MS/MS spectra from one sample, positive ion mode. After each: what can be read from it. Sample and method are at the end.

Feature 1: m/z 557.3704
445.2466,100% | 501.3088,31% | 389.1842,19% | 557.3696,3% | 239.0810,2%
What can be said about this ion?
Precursor loses C4H8 to 501.3088. Formula candidates: C34H54O4P+ (score 0.46, explains 100%). Retention time: 29.2 min.

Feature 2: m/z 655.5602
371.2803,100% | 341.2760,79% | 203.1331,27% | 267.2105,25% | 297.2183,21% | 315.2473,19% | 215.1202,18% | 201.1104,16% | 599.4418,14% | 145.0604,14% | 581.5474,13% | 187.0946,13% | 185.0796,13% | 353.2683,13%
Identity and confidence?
Composition C43H75O4+; not identified further. A better scan would help confirm this. Retention time: 27.8 min.

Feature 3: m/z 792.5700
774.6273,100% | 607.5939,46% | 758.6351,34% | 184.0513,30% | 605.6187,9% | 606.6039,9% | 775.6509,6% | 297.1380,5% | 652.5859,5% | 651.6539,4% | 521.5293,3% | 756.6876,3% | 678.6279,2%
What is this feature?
Best ion formula, uncertain: C42H83NO10P+. Some main peaks are unassigned, so the spectrum may be mixed. Retention time: 27.5 min.

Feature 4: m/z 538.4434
538.4436,100% precursor | 104.1062,83% C5H14NO+ | 270.2769,31% C17H36NO+ | 520.4321,19% C32H58NO4+ | 184.0718,18% C9H12O4+• | 295.1880,7% C17H27O4+ | 288.2872,7% C17H38NO2+ | 356.2398,6% C19H34NO5+ | 124.9987,4% | 412.3022,3% | 411.2944,2% | 338.2296,2% | 240.0972,2%
What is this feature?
Best ion formula, uncertain: C32H60NO5+. Confidence 0.88. Retention time: 27.1 min.

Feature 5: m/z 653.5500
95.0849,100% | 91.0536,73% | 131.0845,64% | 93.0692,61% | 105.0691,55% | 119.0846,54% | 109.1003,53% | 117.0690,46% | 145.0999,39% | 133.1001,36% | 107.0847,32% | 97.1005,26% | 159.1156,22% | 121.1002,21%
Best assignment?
By mass alone: 159.1156 C12H15+, 145.0999 C11H13+, 133.1001 C10H13+, 131.0845 C10H11+, 121.1002 C9H13+, 119.0846 C9H11+, 117.0690 C9H9+, 109.1003 C8H13+, 107.0847 C8H11+, 105.0691 C8H9+, 97.1005 C7H13+, 95.0849 C7H11+, 93.0692 C7H9+, 91.0536 C7H7+. Retention time: 28.4 min.

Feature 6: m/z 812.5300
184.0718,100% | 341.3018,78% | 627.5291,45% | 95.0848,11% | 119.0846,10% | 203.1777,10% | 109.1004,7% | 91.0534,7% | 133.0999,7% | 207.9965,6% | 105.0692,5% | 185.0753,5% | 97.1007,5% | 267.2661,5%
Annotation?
By mass alone: 133.0999 C10H13+, 119.0846 C9H11+, 109.1004 C8H13+, 105.0692 C8H9+, 95.0848 C7H11+, 91.0534 C7H7+. Retention time: 28.6 min.

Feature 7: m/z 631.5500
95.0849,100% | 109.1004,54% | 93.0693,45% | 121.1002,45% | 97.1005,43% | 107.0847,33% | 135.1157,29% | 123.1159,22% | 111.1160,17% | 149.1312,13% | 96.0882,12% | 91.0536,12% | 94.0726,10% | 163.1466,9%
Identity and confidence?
By mass alone: 163.1466 C12H19+, 149.1312 C11H17+, 135.1157 C10H15+, 123.1159 C9H15+, 121.1002 C9H13+, 111.1160 C8H15+, 109.1004 C8H13+, 107.0847 C8H11+, 97.1005 C7H13+, 95.0849 C7H11+, 93.0693 C7H9+, 91.0536 C7H7+. Formula candidates: C43H71N2O+ (score 0.36, explains 87%). Retention time: 28.1 min.

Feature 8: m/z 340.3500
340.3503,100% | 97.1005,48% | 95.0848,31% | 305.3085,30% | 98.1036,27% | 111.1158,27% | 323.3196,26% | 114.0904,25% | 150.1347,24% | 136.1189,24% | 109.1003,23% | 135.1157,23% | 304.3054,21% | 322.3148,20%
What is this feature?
By mass alone: 135.1157 C10H15+, 114.0904 C6H12NO+, 111.1158 C8H15+, 109.1003 C8H13+, 97.1005 C7H13+, 95.0848 C7H11+. Retention time: 29.0 min.

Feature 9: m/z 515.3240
403.1999,100% C23H32O4P+ | 459.2615,47% C27H40O4P+ | 347.1379,22% C19H24O4P+ | 417.2151,6% C24H34O4P+ | 361.1534,6% C20H26O4P+ | 515.3234,5% precursor | 270.2770,3%
What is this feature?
C31H48O4P+; most likely C31H47O4P as [M+H]+. No structure assigned. Confidence 0.85. Retention time: 28.2 min.

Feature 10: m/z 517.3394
347.1740,100% C20H28O3P+ | 291.1118,87% C16H20O3P+ | 235.0498,23% C12H12O3P+ | 441.2877,17% | 385.2259,16% | 387.2045,10% C23H32O3P+ | 405.2150,8% C23H34O4P+ | 329.1637,6% | 331.1429,6% C19H24O3P+ | 147.1155,6% C11H15+ | 199.0502,6% C9H12O3P+ | 403.2356,6% C24H36O3P+ | 255.1122,5% C13H20O3P+ | 189.1622,3%
Best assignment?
Best ion formula, uncertain: C31H50O4P+. Confidence 0.55. Retention time: 27.1 min.

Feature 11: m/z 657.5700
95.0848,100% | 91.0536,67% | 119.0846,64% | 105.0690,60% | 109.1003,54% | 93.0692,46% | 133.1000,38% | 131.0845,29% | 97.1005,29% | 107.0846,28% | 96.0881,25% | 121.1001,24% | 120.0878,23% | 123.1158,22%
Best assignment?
By mass alone: 133.1000 C10H13+, 131.0845 C10H11+, 123.1158 C9H15+, 121.1001 C9H13+, 119.0846 C9H11+, 109.1003 C8H13+, 107.0846 C8H11+, 105.0690 C8H9+, 97.1005 C7H13+, 95.0848 C7H11+, 93.0692 C7H9+, 91.0536 C7H7+. Formula candidates: C38H77N2O6+ (score 0.11, explains 89%). Retention time: 28.0 min.

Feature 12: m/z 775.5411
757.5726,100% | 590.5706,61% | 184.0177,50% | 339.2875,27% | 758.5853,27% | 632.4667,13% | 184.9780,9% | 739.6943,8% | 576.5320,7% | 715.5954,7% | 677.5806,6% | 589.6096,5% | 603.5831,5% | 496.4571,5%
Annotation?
Best ion formula, uncertain: C42H80O10P+. Some main peaks are unassigned, so the spectrum may be mixed. Retention time: 26.7 min.

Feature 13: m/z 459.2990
347.1737,100% C20H28O3P+ | 403.2010,44% | 291.1118,37% C16H20O3P+ | 459.2999,21% precursor | 361.1535,5% | 235.0491,4% | 339.2852,3% | 417.2143,3%
What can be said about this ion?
C28H44O3P+; most likely C28H43O3P as [M+H]+. No structure assigned. Class: Benzene and substituted derivatives. Confidence 0.80. Retention time: 28.3 min.
Possible structures for C28H43O3P [M+H]+ (probability): bis(2,4-ditert-butylphenyl) hydrogen phosphite, CC(C)(C)c1ccc(OP(O)Oc2ccc(C(C)(C)C)cc2C(C)(C)C)c(C(C)(C)C)c1 (0.24); CC(C)(C)CC(C)(C)c1ccc(OP(O)Oc2ccc(C(C)(C)CC(C)(C)C)cc2)cc1 (0.05); bis(3,4-ditert-butylphenyl) hydrogen phosphite, CC(C)(C)c1ccc(OP(O)Oc2ccc(C(C)(C)C)c(C(C)(C)C)c2)cc1C(C)(C)C (0.05); bis(4-tert-butylphenyl) 2-ethylhexyl phosphite, CCCCC(CC)COP(Oc1ccc(C(C)(C)C)cc1)Oc1ccc(C(C)(C)C)cc1 (0.04); bis(2,6-ditert-butylphenyl) hydrogen phosphite, CC(C)(C)c1cccc(C(C)(C)C)c1OP(O)Oc1c(C(C)(C)C)cccc1C(C)(C)C (0.04); something else (0.58)

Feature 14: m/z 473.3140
361.1896,100% C21H30O3P+ | 305.1279,19% C17H22O3P+ | 417.2517,17% C25H38O3P+
What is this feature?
Best ion formula, uncertain: C29H46O3P+. Class: Benzene and substituted derivatives. Confidence 0.72. Retention time: 27.6 min.
Possible structures for C29H45O3P [M+H]+ (probability): CC(C)(C)c1ccc(OP(C)(=O)Oc2ccc(C(C)(C)C)cc2C(C)(C)C)c(C(C)(C)C)c1 (0.30); bis(2,4-ditert-butylphenyl) methyl phosphite, COP(Oc1ccc(C(C)(C)C)cc1C(C)(C)C)Oc1ccc(C(C)(C)C)cc1C(C)(C)C (0.11); Cc1cc(C(C)(C)C)c(OP(O)Oc2ccc(C(C)(C)C)cc2C(C)(C)C)c(C(C)(C)C)c1 (0.04); Cc1cc(C(C)(C)C)cc(C(C)(C)C)c1OP(O)Oc1ccc(C(C)(C)C)cc1C(C)(C)C (0.03); something else (0.52)

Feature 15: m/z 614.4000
91.0536,100% C7H7+ | 129.0535,18% C6H9O3+ | 111.0431,16% C6H7O2+ | 105.0327,16% C7H5O+ | 385.2913,5% C22H41O5+ | 95.0847,4% C7H11+ | 97.1004,4% | 105.0690,4% | 109.1006,3% | 239.2342,3% | 171.0783,3% | 95.0481,2% | 93.0693,2%
What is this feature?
C36H56NO7+; most likely C36H52O7 as [M+NH4]+. No structure assigned. Confidence 0.86. Retention time: 26.9 min.

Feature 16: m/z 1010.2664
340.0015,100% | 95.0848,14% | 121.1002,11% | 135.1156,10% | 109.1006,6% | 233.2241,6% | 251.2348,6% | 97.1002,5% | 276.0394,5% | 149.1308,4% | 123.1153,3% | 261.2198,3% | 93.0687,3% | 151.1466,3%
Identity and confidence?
By mass alone: 135.1156 C10H15+, 121.1002 C9H13+, 109.1006 C8H13+, 95.0848 C7H11+. Retention time: 27.8 min.

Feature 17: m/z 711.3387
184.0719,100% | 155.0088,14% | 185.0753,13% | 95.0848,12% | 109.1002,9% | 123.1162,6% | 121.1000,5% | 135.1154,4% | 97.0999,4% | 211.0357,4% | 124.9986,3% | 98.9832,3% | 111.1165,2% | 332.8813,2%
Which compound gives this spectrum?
By mass alone: 123.1162 C9H15+, 109.1002 C8H13+, 95.0848 C7H11+. Retention time: 28.9 min.

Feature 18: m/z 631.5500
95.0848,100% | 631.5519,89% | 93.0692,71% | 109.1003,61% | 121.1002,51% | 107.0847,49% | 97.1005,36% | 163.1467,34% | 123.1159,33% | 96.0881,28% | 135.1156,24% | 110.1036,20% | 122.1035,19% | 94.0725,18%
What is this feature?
By mass alone: 163.1467 C12H19+, 135.1156 C10H15+, 123.1159 C9H15+, 121.1002 C9H13+, 109.1003 C8H13+, 107.0847 C8H11+, 97.1005 C7H13+, 95.0848 C7H11+, 93.0692 C7H9+. Formula candidates: C43H71N2O+ (score 0.10, explains 76%). Retention time: 27.0 min.

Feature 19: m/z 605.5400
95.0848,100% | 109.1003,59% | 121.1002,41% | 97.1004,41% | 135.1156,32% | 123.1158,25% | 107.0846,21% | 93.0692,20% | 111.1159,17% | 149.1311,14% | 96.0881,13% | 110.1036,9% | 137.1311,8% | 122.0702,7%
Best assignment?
By mass alone: 149.1311 C11H17+, 137.1311 C10H17+, 135.1156 C10H15+, 123.1158 C9H15+, 122.0702 C6H8N3+, 121.1002 C9H13+, 111.1159 C8H15+, 109.1003 C8H13+, 107.0846 C8H11+, 97.1004 C7H13+, 95.0848 C7H11+, 93.0692 C7H9+. Formula candidates: C34H73N2O6+ (score 0.26, explains 78%). Retention time: 27.0 min.

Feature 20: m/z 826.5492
184.0717,100% C5H15NO4P+ | 341.3017,82% C21H41O3+ | 627.5300,40% C41H71O4+ | 102.0541,22% C4H8NO2+ | 95.0847,13% C7H11+ | 203.1773,13% C15H23+ | 133.0999,10% C10H13+ | 119.0844,8% C9H11+ | 91.0536,8% C7H7+ | 109.1003,7% C8H13+ | 105.0690,6% C8H9+ | 123.1162,6% C9H15+ | 93.0690,5% C7H9+ | 131.0840,5% C10H11+
Best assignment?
C45H81NO10P+; most likely C45H80NO10P as [M+H]+. No structure assigned. Class: Glycerophospholipids. A better scan would help confirm this. Confidence 0.80. Retention time: 27.3 min.
Possible structures for C45H80NO10P [M+H]+ (probability): CCCCCC=CCC=CCC=CCC=CCCCC(=O)OC(COC(=O)CCCCCCCCCCCCCCCCC)COP(=O)(O)OCCNCC(=O)O (0.18); something else (0.82)

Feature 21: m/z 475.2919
363.1685,100% C20H28O4P+ | 307.1067,68% C16H20O4P+ | 419.2298,40% C24H36O4P+ | 460.2653,36% | 404.2028,17% | 251.0446,15% C12H12O4P+ | 270.2768,11% | 347.1767,6% | 291.1122,4% | 119.0842,4% | 403.1972,3%
What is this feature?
C28H44O4P+; most likely C28H43O4P as [M+H]+. No structure assigned. Confidence 0.88. Retention time: 28.7 min.
Possible structures for C28H43O4P [M+H]+ (probability): bis(2,4-ditert-butylphenyl) hydrogen phosphate, CC(C)(C)c1ccc(OP(=O)(O)Oc2ccc(C(C)(C)C)cc2C(C)(C)C)c(C(C)(C)C)c1 (0.35); bis(3,5-ditert-butyl-4-hydroxyphenyl)phosphinic acid, CC(C)(C)c1cc(P(=O)(O)c2cc(C(C)(C)C)c(O)c(C(C)(C)C)c2)cc(C(C)(C)C)c1O (0.06); CC(C)(C)c1cc(-c2cc(C(C)(C)C)cc(C(C)(C)C)c2OP(O)O)c(O)c(C(C)(C)C)c1 (0.05); bis(3,5-ditert-butylphenyl) hydrogen phosphate, CC(C)(C)c1cc(OP(=O)(O)Oc2cc(C(C)(C)C)cc(C(C)(C)C)c2)cc(C(C)(C)C)c1 (0.05); CC(C)(C)c1cc(OPOc2cc(C(C)(C)C)c(O)c(C(C)(C)C)c2)cc(C(C)(C)C)c1O (in silico) (0.04); something else (0.45)

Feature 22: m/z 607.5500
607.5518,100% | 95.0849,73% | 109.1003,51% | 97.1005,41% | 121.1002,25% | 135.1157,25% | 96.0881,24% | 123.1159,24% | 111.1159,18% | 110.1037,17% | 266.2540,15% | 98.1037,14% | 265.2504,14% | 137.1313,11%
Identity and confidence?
By mass alone: 137.1313 C10H17+, 135.1157 C10H15+, 123.1159 C9H15+, 121.1002 C9H13+, 111.1159 C8H15+, 109.1003 C8H13+, 97.1005 C7H13+, 95.0849 C7H11+. Formula candidates: C41H71N2O+ (score 0.15, explains 63%). Retention time: 28.1 min.

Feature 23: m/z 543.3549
431.2307,100% C25H36O4P+ | 375.1686,68% C21H28O4P+ | 319.1067,17% C17H20O4P+ | 225.0655,11% C11H14O3P+ | 487.2927,7% C29H44O4P+ | 281.1275,3% | 413.2203,2%
Which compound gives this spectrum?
C33H52O4P+; most likely C33H51O4P as [M+H]+. No structure assigned. Confidence 0.87. Retention time: 27.7 min.

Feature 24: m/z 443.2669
443.2669,100% precursor | 387.2048,57% C23H32O3P+ | 331.1432,10% C19H24O3P+
Which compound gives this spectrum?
Best ion formula, uncertain: C27H40O3P+. Class: Benzene and substituted derivatives. Confidence 0.55. Retention time: 28.5 min.

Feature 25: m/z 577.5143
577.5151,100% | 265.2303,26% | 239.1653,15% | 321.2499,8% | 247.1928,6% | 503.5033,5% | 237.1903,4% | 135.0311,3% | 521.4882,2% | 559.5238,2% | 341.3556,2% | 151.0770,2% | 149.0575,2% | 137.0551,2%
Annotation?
Composition C37H69O4+; not identified further. A better scan would help confirm this. Retention time: 27.9 min.

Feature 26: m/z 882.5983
864.6085,100% | 627.5773,78% C39H80O3P+ | 622.5565,53% | 795.5213,21% | 283.0068,17% C11H7O9+ | 572.4028,16% C31H59NO6P+ | 184.0488,16% | 865.7022,14% | 683.6293,12% | 846.5853,12% | 621.5881,11% | 623.5272,10% | 836.5087,10% | 600.5658,8% C40H74NO2+
What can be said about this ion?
Best ion formula, uncertain: C45H89NO13P+. This ion alone may not settle the call. Confidence 0.70. Retention time: 27.9 min.

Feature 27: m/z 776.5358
591.5439,100% C35H76O4P+ | 758.5992,14% | 577.5451,12% | 592.1711,4% | 183.9923,2%
Best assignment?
Best ion formula, uncertain: C41H79NO10P+. A better scan would help confirm this. Confidence 0.79. Retention time: 27.9 min.

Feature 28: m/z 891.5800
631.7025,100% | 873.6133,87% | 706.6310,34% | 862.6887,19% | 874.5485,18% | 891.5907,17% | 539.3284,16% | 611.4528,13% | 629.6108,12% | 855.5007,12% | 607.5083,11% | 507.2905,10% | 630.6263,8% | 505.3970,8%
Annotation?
Best ion formula, uncertain: C47H86O13P+. The selected precursor is its M+2 isotope peak. Retention time: 28.7 min.

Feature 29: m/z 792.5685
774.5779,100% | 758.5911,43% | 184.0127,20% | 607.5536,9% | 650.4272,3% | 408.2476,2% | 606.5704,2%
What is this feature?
Best ion formula, uncertain: C42H83NO10P+. A better scan would help confirm this. Some main peaks are unassigned, so the spectrum may be mixed. Retention time: 28.6 min.

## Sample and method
Sample origin: Homo sapiens
MS platform: LTQ Orbitrap Velos
Study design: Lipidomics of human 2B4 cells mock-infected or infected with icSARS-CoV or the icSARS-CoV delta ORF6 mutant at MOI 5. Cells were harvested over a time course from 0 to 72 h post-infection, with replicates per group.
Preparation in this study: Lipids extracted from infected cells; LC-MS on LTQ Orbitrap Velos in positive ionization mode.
Sample metadata: method: lipidomics, positive ionization, LTQ Orbitrap Velos; time: 48 h post-infection; treatment: icSARS-CoV delta ORF6 mutant infection; dose: MOI 5; strain: 2B4; material: cells
Project: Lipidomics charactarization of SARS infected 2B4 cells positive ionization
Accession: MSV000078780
